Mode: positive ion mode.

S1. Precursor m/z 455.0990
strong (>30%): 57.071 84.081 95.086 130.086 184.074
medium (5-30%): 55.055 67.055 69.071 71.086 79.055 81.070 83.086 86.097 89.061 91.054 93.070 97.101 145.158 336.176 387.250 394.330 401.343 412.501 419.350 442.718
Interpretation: By mass alone: 95.086 C7H11+, 86.097 C5H12N+, 84.081 C5H10N+, 81.070 C6H9+, 57.071 C4H9+. Retention 8.2 min.

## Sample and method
Sample origin: Papio
Instrument: Q Exactive
Preparation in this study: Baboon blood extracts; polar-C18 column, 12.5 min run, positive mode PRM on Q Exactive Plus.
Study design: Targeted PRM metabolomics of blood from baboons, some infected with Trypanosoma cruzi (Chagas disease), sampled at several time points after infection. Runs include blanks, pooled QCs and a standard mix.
This injection: material: blood; method: polar-C18, positive PRM, Q Exactive Plus
Title: Massive UTEP BB Pos PRM 04192019
